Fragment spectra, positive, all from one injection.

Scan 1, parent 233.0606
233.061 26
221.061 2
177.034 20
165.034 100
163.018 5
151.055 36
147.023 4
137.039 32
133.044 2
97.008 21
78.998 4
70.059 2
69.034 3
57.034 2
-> Formula candidates: C16H9O2+, score 0.25. Eluted at 115 s.

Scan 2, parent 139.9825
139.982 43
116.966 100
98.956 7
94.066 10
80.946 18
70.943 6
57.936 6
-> Likely inorganic or metal-containing ion. (p = 0.80). Eluted at 118 s.

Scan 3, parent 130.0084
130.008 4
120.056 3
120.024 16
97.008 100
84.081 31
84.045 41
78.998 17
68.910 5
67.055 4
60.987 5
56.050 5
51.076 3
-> Probably not a sample metabolite as such: aluminium adduct ion, AlC3H5NO3+. (p = 0.52). Eluted at 117 s.

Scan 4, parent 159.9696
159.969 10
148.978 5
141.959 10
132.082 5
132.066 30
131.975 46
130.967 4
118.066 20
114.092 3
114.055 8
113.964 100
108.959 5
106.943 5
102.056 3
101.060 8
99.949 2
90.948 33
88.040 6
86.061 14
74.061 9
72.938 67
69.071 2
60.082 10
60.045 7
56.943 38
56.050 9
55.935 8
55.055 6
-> Likely inorganic or metal-containing ion. (p = 0.80). Eluted at 119 s.

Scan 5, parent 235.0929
235.093 37 precursor
217.082 10 C8H13N2O5+ loss of H2O
189.087 14 C7H13N2O4+ loss of CH2O2
179.108 2
160.061 27 C6H10NO4+ (piece *CCN(CC(=O)O)CC(=O)O)
143.083 2
132.066 26 C5H10NO3+ loss of C3H5NO3
114.056 4
113.964 4
102.056 100 C4H8NO2+ (piece *CCNCC(=O)O)
88.040 3
86.061 9 C4H8NO+ loss of C4H7NO5
74.061 5 C3H8NO+ loss of C5H7NO5
63.907 2
60.045 4
58.066 4
57.071 7 C4H9+ loss of C4H6N2O6
56.050 92 C3H6N+ loss of C5H9NO6
-> [M+H]+ of C8H14N2O6, probably Ethylenediaminetriacetic acid, O=C(O)CNCCN(CC(=O)O)CC(=O)O. (p = 0.70). Eluted at 117 s.
Chance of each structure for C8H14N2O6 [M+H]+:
  Ethylenediaminetriacetic acid, O=C(O)CNCCN(CC(=O)O)CC(=O)O, p=0.70
  none of these, p=0.30

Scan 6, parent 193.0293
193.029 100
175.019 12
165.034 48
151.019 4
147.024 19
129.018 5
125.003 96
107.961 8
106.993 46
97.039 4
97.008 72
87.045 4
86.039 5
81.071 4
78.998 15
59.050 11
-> Neutral losses: H2O to 175.019, CO to 165.034, CH2O2 to 147.024. Eluted at 115 s.

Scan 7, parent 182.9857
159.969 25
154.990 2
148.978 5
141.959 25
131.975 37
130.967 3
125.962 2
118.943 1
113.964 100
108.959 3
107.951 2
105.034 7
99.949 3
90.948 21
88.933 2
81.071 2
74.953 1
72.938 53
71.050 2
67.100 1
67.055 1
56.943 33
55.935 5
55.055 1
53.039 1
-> Likely inorganic or metal-containing ion. (p = 0.80). Eluted at 117 s.

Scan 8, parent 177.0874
177.088 11 precursor
159.077 4 C6H11N2O3+ loss of H2O
158.962 5
153.956 6
153.938 2
146.962 17
135.945 13
132.066 2
131.082 5 C5H11N2O2+ loss of CH2O2
128.951 27
125.962 5
125.003 5
113.964 3
108.959 2
107.951 5
106.992 2
102.056 100 C4H8NO2+ (piece *CCNCC(=O)O)
90.949 8
89.941 2
88.969 7
88.022 2
72.938 8
71.930 2
70.959 3
56.050 99 C3H6N+ loss of C3H7NO4
55.935 49
50.029 2
-> [M+H]+ of C6H12N2O4, probably Ethylenediaminediacetic acid, O=C(O)CNCCNCC(=O)O. (p = 0.70). Eluted at 114 s.
Chance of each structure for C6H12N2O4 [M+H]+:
  Ethylenediaminediacetic acid, O=C(O)CNCCNCC(=O)O, p=0.70
  2-amino-4-(2-aminoacetyl)oxybutanoic acid, NCC(=O)OCCC(N)C(=O)O, p=0.05
  none of these, p=0.25

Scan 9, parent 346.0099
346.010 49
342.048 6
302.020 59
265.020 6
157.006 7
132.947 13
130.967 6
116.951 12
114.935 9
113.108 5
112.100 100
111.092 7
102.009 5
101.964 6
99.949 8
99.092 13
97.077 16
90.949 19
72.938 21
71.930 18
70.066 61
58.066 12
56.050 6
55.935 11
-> Probably not a sample metabolite as such: iron adduct ion, FeC10H14N2O8+. (p = 0.67). Eluted at 115 s.

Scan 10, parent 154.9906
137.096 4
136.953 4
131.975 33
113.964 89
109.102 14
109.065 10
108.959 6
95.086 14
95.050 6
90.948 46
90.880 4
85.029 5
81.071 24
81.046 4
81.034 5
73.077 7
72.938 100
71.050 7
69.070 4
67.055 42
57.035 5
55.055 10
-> Probably not a sample metabolite as such: iron adduct ion, FeC4H7N2O+. (p = 0.95). Eluted at 116 s.

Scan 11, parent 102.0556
102.056 20 precursor
97.008 4
85.029 100 C4H5O2+ loss of NH3
84.045 9 C4H6NO+ loss of H2O
78.998 1
74.061 7 C3H8NO+ loss of CO
61.041 2
60.045 9 C2H6NO+ loss of C2H2O
58.066 3
57.071 2
57.034 21 C3H5O+ loss of CH3NO
56.966 29
56.050 15 C3H6N+ loss of CH2O2
-> Ion C4H8NO2+, likely [M+H]+ of C4H7NO2; structure open. (p = 0.74). Eluted at 114 s.
Chance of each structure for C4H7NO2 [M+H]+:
  Acetoacetamide, CC(=O)CC(N)=O, p=0.27
  none of these, p=0.73

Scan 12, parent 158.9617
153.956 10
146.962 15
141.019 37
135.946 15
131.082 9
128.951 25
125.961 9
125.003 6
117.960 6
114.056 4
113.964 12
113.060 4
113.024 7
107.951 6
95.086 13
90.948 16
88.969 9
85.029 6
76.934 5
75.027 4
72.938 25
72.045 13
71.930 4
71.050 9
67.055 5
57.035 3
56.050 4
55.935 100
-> Probably not a sample metabolite as such: iron adduct ion, FeC3H5NO3+. (p = 0.97). Eluted at 120 s.

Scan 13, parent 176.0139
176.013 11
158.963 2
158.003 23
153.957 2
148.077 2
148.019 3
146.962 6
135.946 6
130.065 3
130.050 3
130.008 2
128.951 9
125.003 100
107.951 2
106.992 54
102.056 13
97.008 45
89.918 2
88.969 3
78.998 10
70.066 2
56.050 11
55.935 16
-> Neutral losses: H2O to 158.003. Low-mass fragments fit 56.050 C3H6N+. Eluted at 121 s.

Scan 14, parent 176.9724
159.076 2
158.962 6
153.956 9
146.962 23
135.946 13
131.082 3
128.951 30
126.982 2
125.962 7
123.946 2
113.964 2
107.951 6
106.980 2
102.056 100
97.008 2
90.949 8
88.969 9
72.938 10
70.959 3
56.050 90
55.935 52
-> Probably not a sample metabolite as such: iron adduct ion, FeC3H7NO4+. This scan alone may not settle the call. (p = 0.92). Eluted at 119 s.

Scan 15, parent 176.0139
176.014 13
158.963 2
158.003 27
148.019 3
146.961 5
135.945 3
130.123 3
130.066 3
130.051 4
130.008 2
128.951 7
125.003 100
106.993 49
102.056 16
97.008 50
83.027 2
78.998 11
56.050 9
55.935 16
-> Neutral losses: H2O to 158.003. Eluted at 114 s.

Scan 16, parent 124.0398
124.040 100 precursor
112.040 27
96.045 12 C5H6NO+ loss of CO
90.093 2
53.994 2
-> Tentative composition C6H6NO2+. This scan alone may not settle the call. (p = 0.89). Eluted at 115 s.
Chance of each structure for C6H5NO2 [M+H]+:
  5-hydroxypyridine-2-carbaldehyde, O=Cc1ccc(O)cn1, p=0.08
  3-hydroxypyridine-2-carbaldehyde, O=Cc1ncccc1O, p=0.03
  4-oxo-1H-pyridine-2-carbaldehyde, O=Cc1cc(=O)cc[nH]1, p=0.03
  [1,3]dioxolo[4,5-b]pyridine, c1cnc2c(c1)OCO2, p=0.03
  none of these, p=0.83

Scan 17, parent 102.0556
102.056 20 precursor
97.008 4
85.029 100 C4H5O2+ loss of NH3
84.045 10 C4H6NO+ loss of H2O
74.061 8 C3H8NO+ loss of CO
61.041 2
60.045 8 C2H6NO+ loss of C2H2O
58.066 2
57.071 2
57.034 19 C3H5O+ loss of CH3NO
56.966 25
56.050 14 C3H6N+ loss of CH2O2
-> Ion C4H8NO2+, likely [M+H]+ of C4H7NO2; structure open. (p = 0.74). Eluted at 120 s.
Chance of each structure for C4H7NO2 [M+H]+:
  Acetoacetamide, CC(=O)CC(N)=O, p=0.27
  none of these, p=0.73

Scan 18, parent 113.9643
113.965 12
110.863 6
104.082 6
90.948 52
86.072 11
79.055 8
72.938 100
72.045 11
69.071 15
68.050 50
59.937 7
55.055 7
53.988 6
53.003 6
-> Probably not a sample metabolite as such: iron adduct ion, FeC2H4NO+. (p = 0.97). Eluted at 116 s.

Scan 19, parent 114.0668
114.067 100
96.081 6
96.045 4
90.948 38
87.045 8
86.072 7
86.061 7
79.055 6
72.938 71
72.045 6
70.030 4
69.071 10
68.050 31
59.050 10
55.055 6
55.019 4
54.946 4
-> Tentative composition C4H8N3O+. Eluted at 119 s.

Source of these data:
Source: Mus musculus domesticus
Instrument: Q Exactive
Sample: material: serum
Data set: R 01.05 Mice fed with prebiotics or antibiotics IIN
